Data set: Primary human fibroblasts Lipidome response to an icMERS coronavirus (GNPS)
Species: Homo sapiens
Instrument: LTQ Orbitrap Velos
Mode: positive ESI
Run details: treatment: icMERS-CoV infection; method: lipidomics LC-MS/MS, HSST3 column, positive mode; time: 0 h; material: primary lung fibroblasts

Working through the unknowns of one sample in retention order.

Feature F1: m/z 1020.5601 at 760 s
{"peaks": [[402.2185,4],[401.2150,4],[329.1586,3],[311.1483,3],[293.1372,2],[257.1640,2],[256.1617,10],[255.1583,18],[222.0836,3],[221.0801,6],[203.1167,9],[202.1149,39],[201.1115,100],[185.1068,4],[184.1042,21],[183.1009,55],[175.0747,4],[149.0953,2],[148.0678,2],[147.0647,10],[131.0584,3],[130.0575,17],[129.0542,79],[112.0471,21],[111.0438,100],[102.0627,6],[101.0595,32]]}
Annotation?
Best ion formula, uncertain: C50H84NO20+. What was isolated is the M+2 isotope of that ion.

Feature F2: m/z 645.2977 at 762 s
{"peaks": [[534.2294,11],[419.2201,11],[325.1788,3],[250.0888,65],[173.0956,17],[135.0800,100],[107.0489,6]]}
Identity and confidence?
Small ions: 135.0800 C9H11O+, 107.0489 C7H7O+.

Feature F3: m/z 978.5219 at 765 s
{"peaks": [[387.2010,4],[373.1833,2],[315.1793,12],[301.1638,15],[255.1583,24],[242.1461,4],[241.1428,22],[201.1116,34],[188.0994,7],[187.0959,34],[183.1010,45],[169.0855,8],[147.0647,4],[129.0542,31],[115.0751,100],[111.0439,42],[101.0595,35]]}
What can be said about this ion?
Small ions: 129.0542 C6H9O3+, 115.0751 C6H11O2+, 111.0439 C6H7O2+, 101.0595 C5H9O2+.

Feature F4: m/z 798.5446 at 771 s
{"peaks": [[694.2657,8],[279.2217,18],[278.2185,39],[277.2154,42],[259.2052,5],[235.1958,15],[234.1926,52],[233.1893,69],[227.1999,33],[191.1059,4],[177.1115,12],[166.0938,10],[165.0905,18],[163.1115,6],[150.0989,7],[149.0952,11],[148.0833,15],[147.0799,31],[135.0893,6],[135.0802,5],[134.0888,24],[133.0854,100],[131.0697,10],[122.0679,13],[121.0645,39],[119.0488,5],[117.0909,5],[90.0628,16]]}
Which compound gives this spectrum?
Small ions: 163.1115 C11H15O+, 135.0802 C9H11O+, 133.0854 C6H13O3+, 131.0697 C6H11O3+, 121.0645 C8H9O+.

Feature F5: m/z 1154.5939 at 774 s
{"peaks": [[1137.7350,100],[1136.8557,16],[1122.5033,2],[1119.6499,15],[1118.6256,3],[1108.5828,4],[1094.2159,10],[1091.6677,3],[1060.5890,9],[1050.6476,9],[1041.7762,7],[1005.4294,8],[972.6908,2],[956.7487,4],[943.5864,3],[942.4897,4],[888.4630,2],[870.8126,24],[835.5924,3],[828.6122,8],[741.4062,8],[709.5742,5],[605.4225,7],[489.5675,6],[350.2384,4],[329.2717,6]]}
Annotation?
Best ion formula, uncertain: C72H84NO12+. Another ion of the same compound would help confirm this. Some main peaks are unassigned, so the spectrum may be mixed.

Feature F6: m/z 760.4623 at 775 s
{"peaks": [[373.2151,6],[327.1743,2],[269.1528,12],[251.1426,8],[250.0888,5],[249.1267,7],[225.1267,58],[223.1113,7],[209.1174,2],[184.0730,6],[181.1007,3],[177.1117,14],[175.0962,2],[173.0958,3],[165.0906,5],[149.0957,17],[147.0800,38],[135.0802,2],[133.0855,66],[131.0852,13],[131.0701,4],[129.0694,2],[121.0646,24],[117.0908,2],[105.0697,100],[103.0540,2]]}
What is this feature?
Small ions: 149.0957 C10H13O+, 133.0855 C6H13O3+, 131.0852 C10H11+, 121.0646 C8H9O+, 105.0697 C8H9+.

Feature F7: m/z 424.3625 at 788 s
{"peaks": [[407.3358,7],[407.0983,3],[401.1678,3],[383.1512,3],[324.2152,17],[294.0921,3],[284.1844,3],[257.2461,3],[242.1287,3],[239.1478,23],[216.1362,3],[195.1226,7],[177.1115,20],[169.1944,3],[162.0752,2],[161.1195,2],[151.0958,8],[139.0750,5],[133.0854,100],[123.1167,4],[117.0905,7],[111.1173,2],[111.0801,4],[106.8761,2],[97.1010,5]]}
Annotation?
Likely Laureth-5, CCCCCCCCCCCCOCCOCCOCCOCCOCCO or a close isomer (C22H46O6, [M+NH4]+). Likely class: Organooxygen compounds.
Candidates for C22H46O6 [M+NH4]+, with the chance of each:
- 0.38 Laureth-5, CCCCCCCCCCCCOCCOCCOCCOCCOCCO
- 0.62 something else
Peak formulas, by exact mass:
- 407.3358 = C22H47O6+ (NH3 lost)
- 239.1478 = C10H23O6+
- 195.1226 = C8H19O5+
- 151.0958 = C6H15O4+
- 139.0750 = C8H11O2+
- 117.0905 = C6H13O2+
- 97.1010 = C7H13+

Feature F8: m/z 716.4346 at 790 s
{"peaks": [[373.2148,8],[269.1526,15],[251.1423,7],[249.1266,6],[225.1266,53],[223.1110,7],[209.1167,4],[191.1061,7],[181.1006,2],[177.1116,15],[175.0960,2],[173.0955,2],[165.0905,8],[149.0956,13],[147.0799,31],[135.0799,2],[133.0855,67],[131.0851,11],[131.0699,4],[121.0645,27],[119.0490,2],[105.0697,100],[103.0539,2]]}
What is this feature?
Formula candidates: C40H62NO10+, score 0.64. Assuming C40H62NO10+: fragment formulas: 373.2148 C26H29O2+, 269.1526 C18H21O2+, 251.1423 C18H19O+, 249.1266 C18H17O+, 225.1266 C16H17O+, 223.1110 C16H15O+, 191.1061 C12H15O2+, 165.0905 C10H13O2+, 149.0956 C10H13O+, 147.0799 C10H11O+, 131.0851 C10H11+, 121.0645 C8H9O+, 105.0697 C8H9+.

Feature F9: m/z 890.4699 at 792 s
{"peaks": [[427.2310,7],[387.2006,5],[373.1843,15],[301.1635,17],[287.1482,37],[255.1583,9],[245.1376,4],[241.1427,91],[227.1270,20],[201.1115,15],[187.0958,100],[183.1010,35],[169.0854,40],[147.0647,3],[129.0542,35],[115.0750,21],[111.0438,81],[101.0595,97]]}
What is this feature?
Best ion formula, uncertain: C43H72NO18+.
Peak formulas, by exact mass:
- 427.2310 = C22H35O8+
- 387.2006 = C19H31O8+
- 373.1843 = C18H29O8+
- 301.1635 = C15H25O6+
- 287.1482 = C14H23O6+
- 255.1583 = C14H23O4+
- 241.1427 = C13H21O4+
- 227.1270 = C12H19O4+
- 201.1115 = C10H17O4+
- 187.0958 = C9H15O4+
- 183.1010 = C10H15O3+
- 169.0854 = C9H13O3+
- 129.0542 = C6H9O3+
- 115.0750 = C6H11O2+
- 111.0438 = C6H7O2+
- 101.0595 = C5H9O2+

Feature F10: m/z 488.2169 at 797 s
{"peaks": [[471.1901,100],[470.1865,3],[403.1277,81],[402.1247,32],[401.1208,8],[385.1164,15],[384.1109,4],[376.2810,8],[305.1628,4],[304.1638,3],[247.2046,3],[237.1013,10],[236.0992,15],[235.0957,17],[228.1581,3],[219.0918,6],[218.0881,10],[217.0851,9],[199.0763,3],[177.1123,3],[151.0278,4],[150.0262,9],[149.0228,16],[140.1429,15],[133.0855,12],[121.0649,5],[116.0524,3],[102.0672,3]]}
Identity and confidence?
Mass differences fit NH3 to 471.1901. Small ions: 140.1429 C9H18N+, 133.0855 C6H13O3+.

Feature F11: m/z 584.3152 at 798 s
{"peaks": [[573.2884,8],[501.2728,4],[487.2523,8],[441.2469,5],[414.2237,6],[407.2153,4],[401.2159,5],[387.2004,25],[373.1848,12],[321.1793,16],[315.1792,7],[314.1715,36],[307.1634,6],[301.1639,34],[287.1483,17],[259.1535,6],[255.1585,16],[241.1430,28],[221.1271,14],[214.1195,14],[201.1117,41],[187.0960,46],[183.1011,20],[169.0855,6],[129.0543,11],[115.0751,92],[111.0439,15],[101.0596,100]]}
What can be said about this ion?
Small ions: 129.0543 C6H9O3+, 115.0751 C6H11O2+, 111.0439 C6H7O2+, 101.0596 C5H9O2+.

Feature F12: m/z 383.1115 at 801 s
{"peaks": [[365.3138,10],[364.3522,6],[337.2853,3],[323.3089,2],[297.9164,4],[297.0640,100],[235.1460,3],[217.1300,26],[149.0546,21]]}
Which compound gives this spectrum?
Unknown.

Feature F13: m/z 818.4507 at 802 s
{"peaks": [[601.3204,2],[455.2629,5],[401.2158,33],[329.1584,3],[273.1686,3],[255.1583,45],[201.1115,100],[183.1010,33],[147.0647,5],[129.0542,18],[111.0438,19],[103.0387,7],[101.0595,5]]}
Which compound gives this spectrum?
[M+NH4]+ of C40H64O16; best candidate, uncertain: O=C1CCCCC(=O)OCCCCOC(=O)CCCCC(=O)OCCCCOC(=O)CCCCC(=O)OCCCCOC(=O)CCCCC(=O)OCCCCO1.
Candidates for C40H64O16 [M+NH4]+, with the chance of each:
- 0.61 O=C1CCCCC(=O)OCCCCOC(=O)CCCCC(=O)OCCCCOC(=O)CCCCC(=O)OCCCCOC(=O)CCCCC(=O)OCCCCO1
- 0.39 something else
Peak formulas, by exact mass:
- 455.2629 = C24H39O8+
- 401.2158 = C20H33O8+
- 255.1583 = C14H23O4+
- 201.1115 = C10H17O4+
- 183.1010 = C10H15O3+
- 147.0647 = C6H11O4+
- 129.0542 = C6H9O3+
- 111.0438 = C6H7O2+
- 103.0387 = C4H7O3+
- 101.0595 = C5H9O2+

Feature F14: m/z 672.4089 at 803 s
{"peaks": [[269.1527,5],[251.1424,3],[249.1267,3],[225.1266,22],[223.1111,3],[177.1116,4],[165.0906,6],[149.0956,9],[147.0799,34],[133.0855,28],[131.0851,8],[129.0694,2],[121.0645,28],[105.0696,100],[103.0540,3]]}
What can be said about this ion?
Likely formula C38H54O9 ([M+NH4]+, ion C38H58NO9+).
Candidates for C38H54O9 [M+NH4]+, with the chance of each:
- 0.15 CC(OCCOCCOCCOCCOCCOCCOCCOCCOc1ccc(C(C)c2ccccc2)cc1)c1ccccc1 (in silico)
- 0.85 something else
Peak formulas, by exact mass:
- 269.1527 = C18H21O2+
- 225.1266 = C16H17O+
- 165.0906 = C10H13O2+
- 149.0956 = C10H13O+
- 147.0799 = C10H11O+
- 131.0851 = C10H11+
- 121.0645 = C8H9O+
- 105.0696 = C8H9+

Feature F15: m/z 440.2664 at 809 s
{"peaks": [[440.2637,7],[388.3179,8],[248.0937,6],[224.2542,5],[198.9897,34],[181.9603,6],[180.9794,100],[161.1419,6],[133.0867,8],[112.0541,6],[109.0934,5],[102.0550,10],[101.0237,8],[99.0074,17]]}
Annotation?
[M+NH4]+ of C20H38O7S; best candidate, uncertain: Docusate, CCCCC(CC)COC(=O)CC(C(=O)OCC(CC)CCCC)S(=O)(=O)O.
Candidates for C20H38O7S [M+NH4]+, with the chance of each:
- 0.50 Docusate, CCCCC(CC)COC(=O)CC(C(=O)OCC(CC)CCCC)S(=O)(=O)O
- 0.08 1,4-dioctoxy-1,4-dioxobutane-2-sulfonic acid, CCCCCCCCOC(=O)CC(C(=O)OCCCCCCCC)S(=O)(=O)O
- 0.06 CCCC(C)C(CC)OC(=O)CC(C(=O)OC(CC)C(C)CCC)S(=O)(=O)O
- 0.05 1,4-di(octan-2-yloxy)-1,4-dioxobutane-2-sulfonic acid, CCCCCCC(C)OC(=O)CC(C(=O)OC(C)CCCCCC)S(=O)(=O)O
- 0.04 1,4-di(octan-3-yloxy)-1,4-dioxobutane-2-sulfonic acid, CCCCCC(CC)OC(=O)CC(C(=O)OC(CC)CCCCC)S(=O)(=O)O
- 0.27 something else
Peak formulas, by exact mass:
- 440.2637 = C20H42NO7S+ (precursor)
- 198.9897 = C4H7O7S+
- 180.9794 = C4H5O6S+
- 101.0237 = C4H5O3+
- 99.0074 = C4H3O3+

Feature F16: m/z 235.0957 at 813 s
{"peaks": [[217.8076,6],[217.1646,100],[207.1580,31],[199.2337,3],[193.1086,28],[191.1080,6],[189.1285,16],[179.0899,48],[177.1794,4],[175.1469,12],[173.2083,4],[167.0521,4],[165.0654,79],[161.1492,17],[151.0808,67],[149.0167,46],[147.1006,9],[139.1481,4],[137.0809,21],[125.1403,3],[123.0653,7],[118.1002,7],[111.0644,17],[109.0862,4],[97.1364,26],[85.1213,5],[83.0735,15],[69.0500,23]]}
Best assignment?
Composition C13H15O4+; not identified further. A better scan would help confirm this. Some main peaks are unassigned, so the spectrum may be mixed.

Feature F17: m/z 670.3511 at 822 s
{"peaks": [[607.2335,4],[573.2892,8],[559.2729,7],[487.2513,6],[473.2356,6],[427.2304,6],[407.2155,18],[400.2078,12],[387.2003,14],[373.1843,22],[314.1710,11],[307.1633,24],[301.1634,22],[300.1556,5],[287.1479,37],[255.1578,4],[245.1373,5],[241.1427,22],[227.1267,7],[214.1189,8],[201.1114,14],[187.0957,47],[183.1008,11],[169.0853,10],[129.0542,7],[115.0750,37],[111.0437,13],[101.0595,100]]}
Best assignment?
Small ions: 129.0542 C6H9O3+, 115.0750 C6H11O2+, 111.0437 C6H7O2+, 101.0595 C5H9O2+.

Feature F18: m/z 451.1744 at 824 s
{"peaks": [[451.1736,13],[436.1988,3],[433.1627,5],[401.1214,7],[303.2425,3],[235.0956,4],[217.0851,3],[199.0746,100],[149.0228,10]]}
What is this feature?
Best ion formula, uncertain: C26H27O7+.
Candidates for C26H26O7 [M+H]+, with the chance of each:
- 0.16 O=C1C=CCC(C(O)C(OC(c2ccccc2)C(O)C2CC=CC(=O)O2)c2ccccc2)O1
- 0.04 O=C1C=CCC(C(OC(C2CC=CC(=O)O2)C(O)c2ccccc2)C(O)c2ccccc2)O1
- 0.80 something else
Peak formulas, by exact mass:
- 451.1736 = C26H27O7+ (precursor)
- 433.1627 = C26H25O6+ (H2O lost)
- 199.0746 = C13H11O2+
- 149.0228 = C8H5O3+

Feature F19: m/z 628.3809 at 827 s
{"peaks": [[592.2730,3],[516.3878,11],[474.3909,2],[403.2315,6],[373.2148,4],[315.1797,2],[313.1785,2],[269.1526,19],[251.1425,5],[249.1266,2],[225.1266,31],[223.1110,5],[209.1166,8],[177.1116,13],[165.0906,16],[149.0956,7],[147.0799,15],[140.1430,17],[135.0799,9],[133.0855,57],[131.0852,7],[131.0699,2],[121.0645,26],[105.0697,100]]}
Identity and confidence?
Small ions: 149.0956 C10H13O+, 140.1430 C9H18N+, 135.0799 C9H11O+, 133.0855 C6H13O3+, 131.0852 C10H11+, 121.0645 C8H9O+, 105.0697 C8H9+. Formula candidates: C36H54NO8+, score 0.40.
